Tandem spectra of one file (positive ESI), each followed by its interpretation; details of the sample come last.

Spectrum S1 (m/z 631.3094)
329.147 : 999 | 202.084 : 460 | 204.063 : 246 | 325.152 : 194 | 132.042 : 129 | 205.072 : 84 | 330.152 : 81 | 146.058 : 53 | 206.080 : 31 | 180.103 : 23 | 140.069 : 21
Best ion formula, uncertain: C33H44N4NaO7+. Estimated probability 0.51. Observed at 255 s.
Fragment ions: 204.063 C9H11NNaO3+ | 202.084 C10H13NNaO2+ | 146.058 C7H9NNaO+ | 132.042 C6H7NNaO+
Possible structures for C33H44N4O7 [M+Na]+ (probability): CCC1=C(C)C(Cc2[nH]c(Cc3[nH]c(CC4NC(=O)C(C)=C4CCO)c(C)c3CCC(=O)O)c(CCC(=O)O)c2C)NC1=O, p=0.25 | other, p=0.75

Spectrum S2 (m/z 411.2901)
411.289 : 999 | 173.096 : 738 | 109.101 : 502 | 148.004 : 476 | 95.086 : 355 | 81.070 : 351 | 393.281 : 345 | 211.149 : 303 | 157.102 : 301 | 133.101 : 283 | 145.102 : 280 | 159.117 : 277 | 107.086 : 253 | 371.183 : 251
Ion formula C27H39O3+; adduct and structure open. A better scan would help confirm this. Estimated probability 0.96. Observed at 255 s.
Fragment ions: 411.289 C27H39O3+ precursor | 393.281 C27H37O2+ | 211.149 C16H19+ | 173.096 C12H13O+ | 159.117 C12H15+ | 157.102 C12H13+ | 145.102 C11H13+ | 133.101 C10H13+ | 109.101 C8H13+ | 107.086 C8H11+ | 95.086 C7H11+ | 81.070 C6H9+

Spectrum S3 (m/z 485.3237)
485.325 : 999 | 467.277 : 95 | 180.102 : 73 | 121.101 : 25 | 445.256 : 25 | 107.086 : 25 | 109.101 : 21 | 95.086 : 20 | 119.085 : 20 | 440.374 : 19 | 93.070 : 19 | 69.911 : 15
By mass alone: 121.101 C9H13+, 119.085 C9H11+, 109.101 C8H13+, 107.086 C8H11+, 95.086 C7H11+, 93.070 C7H9+. Observed at 256 s.

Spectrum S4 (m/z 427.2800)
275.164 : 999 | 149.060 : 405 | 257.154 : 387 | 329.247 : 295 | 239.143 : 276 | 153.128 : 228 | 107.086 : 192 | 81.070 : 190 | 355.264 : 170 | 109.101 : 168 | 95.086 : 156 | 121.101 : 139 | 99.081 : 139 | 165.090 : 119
By mass alone: 153.128 C10H17O+, 121.101 C9H13+, 109.101 C8H13+, 107.086 C8H11+, 99.081 C6H11O+, 95.086 C7H11+, 81.070 C6H9+. Observed at 256 s.

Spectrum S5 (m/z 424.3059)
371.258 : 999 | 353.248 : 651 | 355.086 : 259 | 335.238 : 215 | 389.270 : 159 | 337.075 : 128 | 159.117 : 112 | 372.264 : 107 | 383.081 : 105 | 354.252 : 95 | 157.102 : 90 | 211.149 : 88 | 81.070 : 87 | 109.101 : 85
Likely formula C24H38O5 ([M+NH4]+, ion C24H42NO5+). Likely class: Steroids and steroid derivatives. Estimated probability 0.97. Observed at 256 s.
Fragment ions: 389.270 C24H37O4+ | 371.258 C24H35O3+ | 353.248 C24H33O2+ | 335.238 C24H31O+ | 211.149 C16H19+ | 159.117 C12H15+ | 157.102 C12H13+ | 109.101 C8H13+ | 81.070 C6H9+
Possible structures for C24H38O5 [M+NH4]+ (probability): 7-Ketodeoxycholic acid, CC(CCC(=O)O)C1CCC2C3C(=O)CC4CC(O)CCC4(C)C3CC(O)C12C, p=0.22 | CC(CCC(=O)O)C1CCC2C3C(=O)C(O)C4CC(O)CCC4(C)C3CCC12C, p=0.05 | 6beta,12alpha-Dihydroxy-3-oxo-5beta-cholan-24-oic Acid, CC(CCC(=O)O)C1CCC2C3CC(O)C4CC(=O)CCC4(C)C3CC(O)C12C, p=0.04 | CC(CCC(=O)O)C1CCC2C3CCC4CC(O)CC(=O)C4(C)C3CC(O)C12C, p=0.03 | other, p=0.66

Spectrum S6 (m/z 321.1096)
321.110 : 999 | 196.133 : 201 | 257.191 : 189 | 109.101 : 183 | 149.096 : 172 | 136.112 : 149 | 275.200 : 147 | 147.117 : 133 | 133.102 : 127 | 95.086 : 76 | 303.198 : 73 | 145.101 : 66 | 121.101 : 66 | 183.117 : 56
Best ion formula, uncertain: C18H18NaO4+. A better scan would help confirm this. Estimated probability 0.69. Observed at 257 s.
Fragment ions: 321.110 C18H18NaO4+ precursor | 183.117 C14H15+ | 149.096 C10H13O+ | 147.117 C11H15+ | 145.101 C11H13+ | 133.102 C10H13+ | 121.101 C9H13+ | 109.101 C8H13+ | 95.086 C7H11+
Possible structures for C18H18O4 [M+Na]+ (probability): metochalcone, COc1ccc(C=CC(=O)c2ccc(OC)cc2OC)cc1, p=0.21 | 5,7-dimethoxy-8-methyl-2-phenyl-2,3-dihydrochromen-4-one, COc1cc(OC)c2c(c1C)OC(c1ccccc1)CC2=O, p=0.03 | other, p=0.76

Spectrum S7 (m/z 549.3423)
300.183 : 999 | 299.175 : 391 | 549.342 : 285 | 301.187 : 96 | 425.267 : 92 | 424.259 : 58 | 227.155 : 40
Best ion formula, uncertain: C32H45N4O4+. A better scan would help confirm this. Estimated probability 0.88. Observed at 257 s.
Fragment ions: 549.342 C32H45N4O4+ precursor | 424.259 C25H34N3O3+ | 300.183 C18H24N2O2+• | 299.175 C18H23N2O2+ | 227.155 C15H19N2+

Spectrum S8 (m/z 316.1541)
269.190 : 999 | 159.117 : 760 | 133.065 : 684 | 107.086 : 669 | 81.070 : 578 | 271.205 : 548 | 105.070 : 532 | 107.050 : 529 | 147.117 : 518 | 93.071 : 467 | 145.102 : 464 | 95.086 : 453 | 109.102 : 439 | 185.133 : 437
Ion formula C18H22NO4+; adduct and structure open. A better scan would help confirm this. Estimated probability 0.97. Observed at 258 s.
Fragment ions: 185.133 C14H17+ | 159.117 C12H15+ | 147.117 C11H15+ | 145.102 C11H13+ | 133.065 C9H9O+ | 109.102 C8H13+ | 107.086 C8H11+ | 107.050 C7H7O+ | 105.070 C8H9+ | 95.086 C7H11+ | 93.071 C7H9+ | 81.070 C6H9+

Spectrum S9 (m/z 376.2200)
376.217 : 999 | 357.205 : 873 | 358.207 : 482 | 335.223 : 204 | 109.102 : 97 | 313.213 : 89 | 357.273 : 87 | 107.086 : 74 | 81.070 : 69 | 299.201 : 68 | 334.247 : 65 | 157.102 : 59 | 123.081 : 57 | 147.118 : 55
By mass alone: 123.081 C8H11O+, 109.102 C8H13+, 107.086 C8H11+, 81.070 C6H9+. Observed at 260 s.

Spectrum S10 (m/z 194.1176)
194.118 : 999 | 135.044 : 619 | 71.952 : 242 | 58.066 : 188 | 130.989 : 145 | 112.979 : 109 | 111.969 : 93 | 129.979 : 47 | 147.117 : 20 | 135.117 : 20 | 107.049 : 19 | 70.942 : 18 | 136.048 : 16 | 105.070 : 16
Likely formula C11H16NO2 ([M]+, ion C11H16NO2+). Estimated probability 0.81. Observed at 261 s.
Fragment ions: 194.118 C11H16NO2+ precursor | 135.044 C8H7O2+ | 58.066 C3H8N+
Possible structures for C11H16NO2 [M]+ (probability): (4-carboxyphenyl)methyl-trimethylazanium, C[N+](C)(C)Cc1ccc(C(=O)O)cc1, p=0.48 | (3-carboxyphenyl)methyl-trimethylazanium, C[N+](C)(C)Cc1cccc(C(=O)O)c1, p=0.03 | other, p=0.49

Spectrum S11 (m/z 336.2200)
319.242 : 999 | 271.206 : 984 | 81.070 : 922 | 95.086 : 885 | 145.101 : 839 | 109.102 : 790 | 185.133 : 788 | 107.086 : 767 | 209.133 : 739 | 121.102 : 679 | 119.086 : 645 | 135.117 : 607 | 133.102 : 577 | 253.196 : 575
Reads as calcium adduct ion (CaC18H34NO2+). Estimated probability 0.53. Observed at 261 s.

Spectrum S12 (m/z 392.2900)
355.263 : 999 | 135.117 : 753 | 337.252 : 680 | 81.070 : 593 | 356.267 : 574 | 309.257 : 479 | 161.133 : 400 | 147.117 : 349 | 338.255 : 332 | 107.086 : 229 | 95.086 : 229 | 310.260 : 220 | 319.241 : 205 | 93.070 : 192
By mass alone: 161.133 C12H17+, 147.117 C11H15+, 135.117 C10H15+, 107.086 C8H11+, 95.086 C7H11+, 93.070 C7H9+, 81.070 C6H9+. Formula candidates: C22H38N3O3+, score 0.18. Observed at 262 s.

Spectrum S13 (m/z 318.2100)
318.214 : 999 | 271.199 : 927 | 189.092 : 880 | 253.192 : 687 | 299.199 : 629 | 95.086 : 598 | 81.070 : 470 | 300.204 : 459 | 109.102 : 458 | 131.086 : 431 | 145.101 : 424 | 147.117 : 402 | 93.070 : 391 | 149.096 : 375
By mass alone: 109.102 C8H13+, 95.086 C7H11+, 93.070 C7H9+, 81.070 C6H9+. Observed at 262 s.

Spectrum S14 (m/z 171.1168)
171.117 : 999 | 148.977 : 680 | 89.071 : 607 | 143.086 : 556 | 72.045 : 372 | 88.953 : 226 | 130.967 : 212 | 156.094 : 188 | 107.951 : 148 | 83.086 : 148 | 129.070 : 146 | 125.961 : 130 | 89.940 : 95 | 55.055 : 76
Ion formula C13H15+; adduct and structure open. A better scan would help confirm this. Observed at 263 s.

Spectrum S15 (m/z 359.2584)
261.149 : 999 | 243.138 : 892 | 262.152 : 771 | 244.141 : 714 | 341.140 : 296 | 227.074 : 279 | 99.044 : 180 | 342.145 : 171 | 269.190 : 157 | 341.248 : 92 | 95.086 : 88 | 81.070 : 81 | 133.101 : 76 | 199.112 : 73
Best ion formula, uncertain: C23H35O3+. Some main peaks are unassigned, so the spectrum may be mixed. Observed at 264 s.

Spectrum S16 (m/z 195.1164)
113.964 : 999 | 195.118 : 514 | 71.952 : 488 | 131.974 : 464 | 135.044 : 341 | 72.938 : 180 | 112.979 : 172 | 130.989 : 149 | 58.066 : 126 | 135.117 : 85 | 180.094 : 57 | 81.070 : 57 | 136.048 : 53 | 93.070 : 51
Best ion formula, uncertain: C15H15+. Another ion of the same compound would help confirm this. Some main peaks are unassigned, so the spectrum may be mixed. Observed at 264 s.

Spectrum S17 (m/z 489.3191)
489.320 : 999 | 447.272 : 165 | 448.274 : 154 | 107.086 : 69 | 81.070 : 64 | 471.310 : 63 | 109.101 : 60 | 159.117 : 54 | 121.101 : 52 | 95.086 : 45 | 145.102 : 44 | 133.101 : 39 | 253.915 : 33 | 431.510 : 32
Best ion formula, uncertain: C27H46NaO6+. Estimated probability 0.62. Observed at 265 s.
Fragment ions: 489.320 C27H46NaO6+ precursor | 471.310 C27H44NaO5+ | 447.272 C24H40NaO6+ | 159.117 C12H15+ | 145.102 C11H13+ | 133.101 C10H13+ | 121.101 C9H13+ | 109.101 C8H13+ | 107.086 C8H11+ | 95.086 C7H11+ | 81.070 C6H9+

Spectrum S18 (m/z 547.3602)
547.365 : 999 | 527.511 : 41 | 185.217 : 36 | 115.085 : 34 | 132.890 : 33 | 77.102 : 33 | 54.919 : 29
Best ion formula, uncertain: C30H52NaO7+. A better scan would help confirm this. Observed at 265 s.

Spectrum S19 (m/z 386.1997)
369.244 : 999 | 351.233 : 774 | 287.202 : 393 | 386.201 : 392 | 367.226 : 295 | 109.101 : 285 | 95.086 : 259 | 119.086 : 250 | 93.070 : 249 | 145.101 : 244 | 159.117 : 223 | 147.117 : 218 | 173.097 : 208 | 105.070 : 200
By mass alone: 159.117 C12H15+, 147.117 C11H15+, 145.101 C11H13+, 119.086 C9H11+, 109.101 C8H13+, 105.070 C8H9+, 95.086 C7H11+, 93.070 C7H9+. Observed at 266 s.

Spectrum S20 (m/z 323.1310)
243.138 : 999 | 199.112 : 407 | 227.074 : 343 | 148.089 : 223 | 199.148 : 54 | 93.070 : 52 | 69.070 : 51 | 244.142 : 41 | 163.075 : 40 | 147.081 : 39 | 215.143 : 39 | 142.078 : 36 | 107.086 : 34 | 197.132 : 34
Formula candidates: C17H23O4S+, score 0.80. If C17H23O4S+: fragments: 243.138 C16H19O2+, 227.074 C11H15O3S+, 199.148 C15H19+, 199.112 C14H15O+, 163.075 C10H11O2+, 93.070 C7H9+, 69.070 C5H9+. Observed at 266 s.

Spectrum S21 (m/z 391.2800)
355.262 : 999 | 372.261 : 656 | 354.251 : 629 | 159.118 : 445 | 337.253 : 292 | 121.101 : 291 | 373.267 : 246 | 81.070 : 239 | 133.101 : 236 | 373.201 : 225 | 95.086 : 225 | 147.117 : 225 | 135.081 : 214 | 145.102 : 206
By mass alone: 159.118 C12H15+, 147.117 C11H15+, 145.102 C11H13+, 135.081 C9H11O+, 133.101 C10H13+, 121.101 C9H13+, 95.086 C7H11+, 81.070 C6H9+. Observed at 268 s.

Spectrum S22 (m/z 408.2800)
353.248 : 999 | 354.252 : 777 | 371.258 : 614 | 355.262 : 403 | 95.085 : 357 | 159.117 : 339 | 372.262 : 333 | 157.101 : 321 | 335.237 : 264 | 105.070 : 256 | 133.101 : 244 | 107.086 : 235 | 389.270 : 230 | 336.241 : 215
By mass alone: 159.117 C12H15+, 157.101 C12H13+, 133.101 C10H13+, 107.086 C8H11+, 105.070 C8H9+, 95.085 C7H11+. Observed at 270 s.

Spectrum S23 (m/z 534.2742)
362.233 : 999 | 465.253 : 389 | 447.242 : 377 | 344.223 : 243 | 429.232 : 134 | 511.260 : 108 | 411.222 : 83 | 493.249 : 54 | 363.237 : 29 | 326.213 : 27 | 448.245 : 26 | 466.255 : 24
Formula candidates: C25H46NO7P2+, score 0.17. Observed at 270 s.

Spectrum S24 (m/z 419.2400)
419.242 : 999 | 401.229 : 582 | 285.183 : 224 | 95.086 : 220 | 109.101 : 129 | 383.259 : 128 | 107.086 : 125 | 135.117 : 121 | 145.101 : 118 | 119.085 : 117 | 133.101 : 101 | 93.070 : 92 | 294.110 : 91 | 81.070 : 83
Best ion formula, uncertain: C22H36NaO6+. Estimated probability 0.83. Observed at 271 s.
Fragment ions: 419.242 C22H36NaO6+ precursor | 401.229 C22H34NaO5+ | 285.183 C17H26NaO2+ | 145.101 C11H13+ | 135.117 C10H15+ | 133.101 C10H13+ | 119.085 C9H11+ | 109.101 C8H13+ | 107.086 C8H11+ | 95.086 C7H11+ | 93.070 C7H9+ | 81.070 C6H9+

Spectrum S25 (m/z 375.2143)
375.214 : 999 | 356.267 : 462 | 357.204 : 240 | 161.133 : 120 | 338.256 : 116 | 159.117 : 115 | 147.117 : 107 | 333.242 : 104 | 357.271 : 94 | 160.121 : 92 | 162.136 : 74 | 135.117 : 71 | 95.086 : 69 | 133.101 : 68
Likely formula C20H32O5 ([M+Na]+, ion C20H32NaO5+). Estimated probability 0.85. Observed at 272 s.
Fragment ions: 375.214 C20H32NaO5+ precursor | 357.204 C20H30NaO4+ | 161.133 C12H17+ | 159.117 C12H15+ | 147.117 C11H15+ | 135.117 C10H15+ | 133.101 C10H13+ | 95.086 C7H11+
Possible structures for C20H32O5 [M+Na]+ (probability): CC12CCC3C(CC(O)C4(O)CC(O)CCC34C)C1CCC2C(=O)O, p=0.06 | CC12CCC(O)CC1CCC1C2CC(O)C2(C)C(C(=O)O)CCC12O, p=0.04 | other, p=0.90

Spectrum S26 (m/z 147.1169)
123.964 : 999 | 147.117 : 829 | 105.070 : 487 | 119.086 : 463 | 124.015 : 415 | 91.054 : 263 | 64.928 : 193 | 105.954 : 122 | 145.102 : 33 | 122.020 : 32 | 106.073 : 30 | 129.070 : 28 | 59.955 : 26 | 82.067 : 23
Best ion formula, uncertain: C11H15+. Observed at 273 s.

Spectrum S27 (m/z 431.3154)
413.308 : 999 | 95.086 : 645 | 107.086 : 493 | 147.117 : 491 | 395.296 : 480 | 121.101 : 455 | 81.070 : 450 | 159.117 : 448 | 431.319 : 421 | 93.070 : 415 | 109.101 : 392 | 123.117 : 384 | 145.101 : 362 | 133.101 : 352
Ion formula C27H43O4+; adduct and structure open. Likely class: Steroids and steroid derivatives. Estimated probability 1.00. Observed at 274 s.
Fragment ions: 431.319 C27H43O4+ precursor | 395.296 C27H39O2+ | 159.117 C12H15+ | 147.117 C11H15+ | 145.101 C11H13+ | 133.101 C10H13+ | 123.117 C9H15+ | 121.101 C9H13+ | 109.101 C8H13+ | 107.086 C8H11+ | 95.086 C7H11+ | 93.070 C7H9+ | 81.070 C6H9+

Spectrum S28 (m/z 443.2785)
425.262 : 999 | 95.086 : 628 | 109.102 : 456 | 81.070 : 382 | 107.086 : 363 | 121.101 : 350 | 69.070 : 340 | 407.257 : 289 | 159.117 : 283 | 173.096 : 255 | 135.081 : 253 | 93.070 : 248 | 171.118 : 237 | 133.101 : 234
Mass differences fit 2 H2O to 407.257. By mass alone: 171.118 C13H15+, 159.117 C12H15+, 135.081 C9H11O+, 133.101 C10H13+, 121.101 C9H13+, 109.102 C8H13+, 107.086 C8H11+, 95.086 C7H11+, 93.070 C7H9+, 81.070 C6H9+, 69.070 C5H9+. Observed at 274 s.

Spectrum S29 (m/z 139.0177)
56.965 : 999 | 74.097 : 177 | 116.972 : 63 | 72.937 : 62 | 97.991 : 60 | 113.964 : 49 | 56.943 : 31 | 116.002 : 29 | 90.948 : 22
Likely inorganic or metal-containing ion. Estimated probability 0.80. Observed at 274 s.

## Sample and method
Organism or sample type: Rattus norvegicus
MS platform: Q Exactive
Preparation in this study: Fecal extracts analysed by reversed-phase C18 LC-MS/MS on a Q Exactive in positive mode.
Material: feces
Treatment: control diet
Setting: chronic disruption of rhythms
Study: ONR Primary - Rat - fecal
Tags: ONR, Stool, metabolomics, sleep, GNPS
